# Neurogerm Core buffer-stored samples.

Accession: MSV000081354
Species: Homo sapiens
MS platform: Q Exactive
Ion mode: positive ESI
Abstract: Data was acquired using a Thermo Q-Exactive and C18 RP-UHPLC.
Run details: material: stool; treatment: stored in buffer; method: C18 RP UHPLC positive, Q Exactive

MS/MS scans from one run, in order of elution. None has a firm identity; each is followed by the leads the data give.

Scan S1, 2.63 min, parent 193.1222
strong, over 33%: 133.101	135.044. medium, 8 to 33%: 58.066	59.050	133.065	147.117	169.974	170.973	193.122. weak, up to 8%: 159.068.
Likely formula C12H16O2 ([M+H]+, ion C12H17O2+).
Fragment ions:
59.050 C3H7O+
133.065 C9H9O+ (C3H8O lost)
133.101 C10H13+ (C2H4O2 lost)
135.044 C8H7O2+ (C4H10 lost)
147.117 C11H15+ (CH2O2 lost)
193.122 C12H17O2+ precursor

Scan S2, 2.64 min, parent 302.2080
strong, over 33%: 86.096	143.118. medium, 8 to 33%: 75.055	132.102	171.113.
Tentatively Gly-Leu-Ile, CCC(C)C(NC(=O)C(CC(C)C)NC(=O)CN)C(=O)O or a related isomer (C14H27N3O4, [M+H]+).
Chance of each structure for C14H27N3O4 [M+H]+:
Gly-Ile-Ile, CCC(C)C(NC(=O)C(NC(=O)CN)C(C)CC)C(=O)O, p=17%
Gly-Leu-Ile, CCC(C)C(NC(=O)C(CC(C)C)NC(=O)CN)C(=O)O, p=5%
Gly-Ile-Leu, CCC(C)C(NC(=O)CN)C(=O)NC(CC(C)C)C(=O)O, p=4%
other, p=74%
Fragment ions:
75.055 C2H7N2O+
86.096 C5H12N+
132.102 C6H14NO2+
143.118 C7H15N2O+
171.113 C8H15N2O2+

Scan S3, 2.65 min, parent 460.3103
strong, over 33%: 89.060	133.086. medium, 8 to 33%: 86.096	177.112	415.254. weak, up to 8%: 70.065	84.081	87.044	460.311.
[M+NH4]+ of C20H42O10; best candidate, uncertain: PEG-10EO, CCOCCOCCOCCOCCOCCOCCOCCOCCOCCO.
Chance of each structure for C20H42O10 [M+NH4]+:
PEG-10EO, CCOCCOCCOCCOCCOCCOCCOCCOCCOCCO, p=54%
other, p=46%
Fragment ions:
87.044 C4H7O2+
89.060 C4H9O2+
133.086 C6H13O3+
177.112 C8H17O4+
415.254 C18H39O10+ (C2H7N lost)
460.311 C20H46NO10+ precursor

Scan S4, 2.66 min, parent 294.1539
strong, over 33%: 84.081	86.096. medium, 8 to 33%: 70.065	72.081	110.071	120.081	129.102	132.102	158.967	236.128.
Ion formula probably C12H24NO7+. This ion alone may not settle the call.
Fragment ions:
70.065 C4H8N+
72.081 C4H10N+
84.081 C5H10N+
86.096 C5H12N+
120.081 C8H10N+
132.102 C6H14NO2+

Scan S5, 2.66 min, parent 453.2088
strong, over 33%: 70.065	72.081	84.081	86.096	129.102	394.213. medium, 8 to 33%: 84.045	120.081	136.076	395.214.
Mass differences fit C12H20O10 to 129.102. Fragments with one fitting formula: 136.076 C8H10NO+, 129.102 C6H13N2O+, 120.081 C8H10N+, 86.096 C5H12N+, 84.081 C5H10N+, 84.045 C4H6NO+, 72.081 C4H10N+, 70.065 C4H8N+.

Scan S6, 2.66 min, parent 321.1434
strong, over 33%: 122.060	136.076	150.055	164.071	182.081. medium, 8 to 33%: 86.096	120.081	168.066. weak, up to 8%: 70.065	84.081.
Likely formula C16H20N2O5 ([M+H]+, ion C16H21N2O5+). This scan alone may not settle the call.
Chance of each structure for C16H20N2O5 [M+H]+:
CC(=O)NC(Cc1ccc(O)cc1)C(=O)N1CCCC1C(=O)O (in silico), p=5%
O=C(O)C(Cc1ccccc1)NCC(=O)N1CCCC1C(=O)O (in silico), p=5%
Z-ala-pro-oh, CC(NC(=O)OCc1ccccc1)C(=O)N1CCCC1C(=O)O, p=3%
other, p=87%
Fragment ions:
70.065 C4H8N+
84.081 C5H10N+
86.096 C5H12N+
120.081 C8H10N+
122.060 C7H8NO+
136.076 C8H10NO+
150.055 C8H8NO2+
164.071 C9H10NO2+
168.066 C8H10NO3+
182.081 C9H12NO3+

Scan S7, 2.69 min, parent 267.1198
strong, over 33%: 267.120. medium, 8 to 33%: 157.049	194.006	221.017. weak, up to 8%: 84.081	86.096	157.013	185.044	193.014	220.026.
Fragments with one fitting formula: 86.096 C5H12N+.

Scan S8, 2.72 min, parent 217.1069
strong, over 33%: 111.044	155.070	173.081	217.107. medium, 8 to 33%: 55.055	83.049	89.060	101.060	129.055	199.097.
Tentatively Lactone G (AA-DEG), O=C1CCCCC(=O)OCCOCCO1 or a related isomer (C10H16O5, [M+H]+).
Chance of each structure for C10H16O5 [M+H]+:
Lactone G (AA-DEG), O=C1CCCCC(=O)OCCOCCO1, p=46%
other, p=54%
Fragment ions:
55.055 C4H7+
83.049 C5H7O+
89.060 C4H9O2+
101.060 C5H9O2+
111.044 C6H7O2+
129.055 C6H9O3+ (C4H8O2 lost)
155.070 C8H11O3+ (C2H6O2 lost)
173.081 C8H13O4+ (C2H4O lost)
199.097 C10H15O4+ (H2O lost)
217.107 C10H17O5+ precursor

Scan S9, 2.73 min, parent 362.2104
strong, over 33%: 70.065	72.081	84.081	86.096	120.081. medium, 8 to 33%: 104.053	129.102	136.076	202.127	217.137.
Likely formula C16H31N3O4S ([M+H]+, ion C16H32N3O4S+). This scan alone may not settle the call.
Chance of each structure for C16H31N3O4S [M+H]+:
Met-Ile-Val, CCC(C)C(NC(=O)C(N)CCSC)C(=O)NC(C(=O)O)C(C)C, p=8%
Met-Leu-Val, CSCCC(N)C(=O)NC(CC(C)C)C(=O)NC(C(=O)O)C(C)C, p=7%
other, p=85%
Fragment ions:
70.065 C4H8N+
72.081 C4H10N+
84.081 C5H10N+
86.096 C5H12N+
104.053 C4H10NS+
120.081 C8H10N+
129.102 C6H13N2O+
136.076 C8H10NO+
202.127 C10H20NOS+
217.137 C10H21N2OS+

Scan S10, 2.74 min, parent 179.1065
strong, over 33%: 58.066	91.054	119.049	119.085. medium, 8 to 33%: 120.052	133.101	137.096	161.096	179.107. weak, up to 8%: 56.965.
Likely formula C11H14O2 ([M+H]+, ion C11H15O2+).
Fragment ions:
91.054 C7H7+ (C4H8O2 lost)
119.049 C8H7O+ (C3H8O lost)
119.085 C9H11+ (C2H4O2 lost)
133.101 C10H13+ (CH2O2 lost)
137.096 C9H13O+ (C2H2O lost)
161.096 C11H13O+ (H2O lost)
179.107 C11H15O2+ precursor

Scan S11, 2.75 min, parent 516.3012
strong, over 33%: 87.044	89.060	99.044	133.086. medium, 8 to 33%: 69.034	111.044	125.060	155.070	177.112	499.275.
Ion formula probably C22H46NO12+.
Chance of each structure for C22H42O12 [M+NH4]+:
OCCOCCOCCOCCOC1COC2C(OCCOCCOCCOCCO)COC12, p=28%
O=C(CCCCC(=O)OCCOCCOCCOCCO)OCCOCCOCCOCCO, p=6%
OCCOCCOCCOCCOCCOC1COC2C(OCCOCCOCCO)COC12 (in silico), p=3%
other, p=63%
Fragment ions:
69.034 C4H5O+
87.044 C4H7O2+
89.060 C4H9O2+
99.044 C5H7O2+
111.044 C6H7O2+
125.060 C7H9O2+
133.086 C6H13O3+
155.070 C8H11O3+
177.112 C8H17O4+
499.275 C22H43O12+ (NH3 lost)

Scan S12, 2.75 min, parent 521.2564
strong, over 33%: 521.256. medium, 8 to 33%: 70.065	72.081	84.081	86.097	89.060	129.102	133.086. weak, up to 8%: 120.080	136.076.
Fragments with one fitting formula: 136.076 C8H10NO+, 133.086 C6H13O3+, 129.102 C6H13N2O+, 120.080 C8H10N+, 89.060 C4H9O2+, 86.097 C5H12N+, 84.081 C5H10N+, 72.081 C4H10N+, 70.065 C4H8N+.

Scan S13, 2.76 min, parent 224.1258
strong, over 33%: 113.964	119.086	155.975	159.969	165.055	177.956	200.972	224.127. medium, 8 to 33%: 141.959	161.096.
Likely inorganic or metal-containing ion.

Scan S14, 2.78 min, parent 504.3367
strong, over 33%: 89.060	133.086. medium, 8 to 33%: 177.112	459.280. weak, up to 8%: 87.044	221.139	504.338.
[M+NH4]+ of C22H46O11; best candidate, uncertain: CCOCCOCCOCCOCCOCCOCCOCCOCCOCCOCCO.
Chance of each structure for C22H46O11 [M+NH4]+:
CCOCCOCCOCCOCCOCCOCCOCCOCCOCCOCCO, p=64%
OCCOCCOCCOCCOCCCCOCCOCCOCCOCCOCCO, p=3%
other, p=33%
Fragment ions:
87.044 C4H7O2+
89.060 C4H9O2+
133.086 C6H13O3+
177.112 C8H17O4+
221.139 C10H21O5+
459.280 C20H43O11+ (C2H7N lost)
504.338 C22H50NO11+ precursor

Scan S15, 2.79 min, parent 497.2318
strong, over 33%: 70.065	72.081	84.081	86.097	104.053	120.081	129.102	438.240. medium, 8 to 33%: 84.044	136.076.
Fragments with one fitting formula: 136.076 C8H10NO+, 120.081 C8H10N+, 86.097 C5H12N+, 84.081 C5H10N+, 84.044 C4H6NO+, 72.081 C4H10N+, 70.065 C4H8N+.

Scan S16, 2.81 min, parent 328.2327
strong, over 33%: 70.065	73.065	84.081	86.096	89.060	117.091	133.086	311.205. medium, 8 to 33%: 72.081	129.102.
The ion is C14H34NO7+. This scan alone may not settle the call.
Fragment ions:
73.065 C4H9O+
89.060 C4H9O2+
117.091 C6H13O2+
133.086 C6H13O3+
311.205 C14H31O7+ (NH3 lost)

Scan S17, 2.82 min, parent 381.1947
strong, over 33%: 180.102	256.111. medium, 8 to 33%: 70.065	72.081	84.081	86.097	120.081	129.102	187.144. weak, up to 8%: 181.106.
Ion formula probably C18H29N4O3S+.
Fragment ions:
70.065 C4H8N+
72.081 C4H10N+
84.081 C5H10N+
86.097 C5H12N+
120.081 C8H10N+
129.102 C6H13N2O+
180.102 C10H14NO2+
187.144 C9H19N2O2+
256.111 C11H18N3O2S+

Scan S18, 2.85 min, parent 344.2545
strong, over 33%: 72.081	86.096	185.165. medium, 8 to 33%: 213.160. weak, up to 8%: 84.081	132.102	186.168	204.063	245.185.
Tentatively Val-Leu-Ile, CCC(C)C(NC(=O)C(CC(C)C)NC(=O)C(N)C(C)C)C(=O)O or a related isomer (C17H33N3O4, [M+H]+).
Chance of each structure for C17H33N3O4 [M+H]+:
Val-Ile-Ile, CCC(C)C(NC(=O)C(NC(=O)C(N)C(C)C)C(C)CC)C(=O)O, p=6%
Val-Ile-Leu, CCC(C)C(NC(=O)C(N)C(C)C)C(=O)NC(CC(C)C)C(=O)O, p=4%
Val-Leu-Ile, CCC(C)C(NC(=O)C(CC(C)C)NC(=O)C(N)C(C)C)C(=O)O, p=3%
other, p=87%
Fragment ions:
72.081 C4H10N+
84.081 C5H10N+
86.096 C5H12N+
132.102 C6H14NO2+
185.165 C10H21N2O+
213.160 C11H21N2O2+
245.185 C12H25N2O3+ (C5H9NO lost)

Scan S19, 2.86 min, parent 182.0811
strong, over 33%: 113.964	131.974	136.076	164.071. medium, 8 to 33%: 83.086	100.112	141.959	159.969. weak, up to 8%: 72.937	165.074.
Ion formula probably C9H12NO3+.
Chance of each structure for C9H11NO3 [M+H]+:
Tyrosine, NC(Cc1ccc(O)cc1)C(=O)O, p=10%
other, p=90%
Fragment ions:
83.086 C6H11+ (C3HNO3 lost)
136.076 C8H10NO+ (CH2O2 lost)
164.071 C9H10NO2+ (H2O lost)

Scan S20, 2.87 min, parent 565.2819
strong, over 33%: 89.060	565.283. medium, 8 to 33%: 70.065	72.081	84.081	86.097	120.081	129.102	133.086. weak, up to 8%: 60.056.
Fragments with one fitting formula: 133.086 C6H13O3+, 120.081 C8H10N+, 89.060 C4H9O2+, 86.097 C5H12N+, 84.081 C5H10N+, 72.081 C4H10N+, 70.065 C4H8N+.

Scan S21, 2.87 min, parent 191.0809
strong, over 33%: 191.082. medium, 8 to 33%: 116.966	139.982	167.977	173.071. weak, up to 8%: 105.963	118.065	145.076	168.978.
The ion is C10H11N2O2+. May be an in-source fragment.

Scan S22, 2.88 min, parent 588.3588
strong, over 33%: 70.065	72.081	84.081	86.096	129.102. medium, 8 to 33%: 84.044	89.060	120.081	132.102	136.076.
Ion formula probably C26H54NO13+. This scan alone may not settle the call.
Fragment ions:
89.060 C4H9O2+

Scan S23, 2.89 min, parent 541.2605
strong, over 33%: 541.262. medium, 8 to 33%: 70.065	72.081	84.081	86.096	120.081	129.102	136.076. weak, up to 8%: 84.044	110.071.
Fragments with one fitting formula: 136.076 C8H10NO+, 129.102 C6H13N2O+, 120.081 C8H10N+, 86.096 C5H12N+, 84.081 C5H10N+, 84.044 C4H6NO+, 72.081 C4H10N+, 70.065 C4H8N+. Formula candidates: C23H37N6O9+ (91% of fragment height).

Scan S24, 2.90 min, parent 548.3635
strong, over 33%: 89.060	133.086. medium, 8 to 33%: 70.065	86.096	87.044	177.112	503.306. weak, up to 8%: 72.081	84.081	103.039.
Ion formula probably C24H54NO12+.
Fragment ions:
70.065 C4H8N+
72.081 C4H10N+
84.081 C5H10N+
86.096 C5H12N+
87.044 C4H7O2+
89.060 C4H9O2+
103.039 C4H7O3+
133.086 C6H13O3+
177.112 C8H17O4+
503.306 C22H47O12+ (C2H7N lost)

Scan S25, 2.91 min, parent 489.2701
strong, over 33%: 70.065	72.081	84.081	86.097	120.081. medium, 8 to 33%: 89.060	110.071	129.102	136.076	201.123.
Fragments with one fitting formula: 136.076 C8H10NO+, 120.081 C8H10N+, 89.060 C4H9O2+, 86.097 C5H12N+, 84.081 C5H10N+, 72.081 C4H10N+, 70.065 C4H8N+. Formula candidates: C25H37N4O6+ (94% of fragment height).

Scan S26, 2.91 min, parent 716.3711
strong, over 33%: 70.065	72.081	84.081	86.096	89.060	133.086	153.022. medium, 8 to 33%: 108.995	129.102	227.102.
Fragments with one fitting formula: 129.102 C6H13N2O+, 89.060 C4H9O2+, 86.096 C5H12N+, 84.081 C5H10N+, 72.081 C4H10N+, 70.065 C4H8N+.

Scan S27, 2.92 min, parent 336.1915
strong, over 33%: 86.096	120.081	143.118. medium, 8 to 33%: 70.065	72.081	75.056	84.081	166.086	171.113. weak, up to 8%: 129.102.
Tentatively Gly-Leu-Phe, CC(C)CC(NC(=O)CN)C(=O)NC(Cc1ccccc1)C(=O)O or a related isomer (C17H25N3O4, [M+H]+).
Chance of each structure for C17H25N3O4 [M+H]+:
Gly-Ile-Phe, CCC(C)C(NC(=O)CN)C(=O)NC(Cc1ccccc1)C(=O)O, p=22%
Gly-Leu-Phe, CC(C)CC(NC(=O)CN)C(=O)NC(Cc1ccccc1)C(=O)O, p=19%
other, p=59%
Fragment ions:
70.065 C4H8N+
72.081 C4H10N+
75.056 C2H7N2O+
84.081 C5H10N+
86.096 C5H12N+
120.081 C8H10N+
129.102 C6H13N2O+
143.118 C7H15N2O+
166.086 C9H12NO2+
171.113 C8H15N2O2+

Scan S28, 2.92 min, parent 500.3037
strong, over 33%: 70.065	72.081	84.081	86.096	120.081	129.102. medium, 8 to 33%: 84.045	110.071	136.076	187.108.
Fragments with one fitting formula: 136.076 C8H10NO+, 129.102 C6H13N2O+, 120.081 C8H10N+, 110.071 C5H8N3+, 86.096 C5H12N+, 84.081 C5H10N+, 84.045 C4H6NO+, 72.081 C4H10N+, 70.065 C4H8N+.

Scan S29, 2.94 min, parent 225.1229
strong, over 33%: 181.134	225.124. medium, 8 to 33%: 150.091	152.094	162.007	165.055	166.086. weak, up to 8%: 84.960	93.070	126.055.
Likely formula C11H16N2O3 ([M+H]+, ion C11H17N2O3+).
Fragment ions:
93.070 C7H9+
126.055 C6H8NO2+ (C5H9NO lost)
150.091 C9H12NO+ (C2H5NO2 lost)
152.094 C8H12N2O+•
165.055 C9H9O3+ (C2H8N2 lost)
166.086 C9H12NO2+ (C2H5NO lost)
181.134 C10H17N2O+ (CO2 lost)
225.124 C11H17N2O3+ precursor

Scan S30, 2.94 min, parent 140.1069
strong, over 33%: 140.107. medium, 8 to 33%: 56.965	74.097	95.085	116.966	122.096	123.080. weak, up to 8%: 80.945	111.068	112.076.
The ion is C8H14NO+.
Fragment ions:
74.097 C4H12N+ (C4H2O lost)
95.085 C7H11+ (CH3NO lost)
112.076 C6H10NO+ (C2H4 lost)
122.096 C8H12N+ (H2O lost)
123.080 C8H11O+ (NH3 lost)
140.107 C8H14NO+ precursor

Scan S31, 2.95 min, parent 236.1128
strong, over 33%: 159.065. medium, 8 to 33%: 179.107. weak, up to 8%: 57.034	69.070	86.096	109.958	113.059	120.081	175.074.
[M+NH4]+ of C9H14O6, probably triacetin, CC(=O)OCC(COC(C)=O)OC(C)=O.
Chance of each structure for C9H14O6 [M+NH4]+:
triacetin, CC(=O)OCC(COC(C)=O)OC(C)=O, p=85%
other, p=15%
Fragment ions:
57.034 C3H5O+
69.070 C5H9+
113.059 C6H9O2+
159.065 C7H11O4+ (C2H7NO2 lost)

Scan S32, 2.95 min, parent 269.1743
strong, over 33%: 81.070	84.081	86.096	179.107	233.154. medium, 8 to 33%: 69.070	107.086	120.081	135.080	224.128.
Mass differences fit 2 H2O to 233.154. Fragments with one fitting formula: 135.080 C9H11O+, 120.081 C8H10N+, 107.086 C8H11+, 86.096 C5H12N+, 84.081 C5H10N+, 81.070 C6H9+, 69.070 C5H9+.

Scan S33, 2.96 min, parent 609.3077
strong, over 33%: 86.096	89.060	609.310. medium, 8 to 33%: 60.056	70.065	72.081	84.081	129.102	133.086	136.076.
Fragments with one fitting formula: 136.076 C8H10NO+, 89.060 C4H9O2+, 86.096 C5H12N+, 84.081 C5H10N+, 72.081 C4H10N+, 70.065 C4H8N+.

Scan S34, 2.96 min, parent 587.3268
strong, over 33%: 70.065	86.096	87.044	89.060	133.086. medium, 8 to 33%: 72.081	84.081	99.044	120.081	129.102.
Fragments with one fitting formula: 120.081 C8H10N+, 89.060 C4H9O2+, 87.044 C4H7O2+, 86.096 C5H12N+, 84.081 C5H10N+, 72.081 C4H10N+, 70.065 C4H8N+.
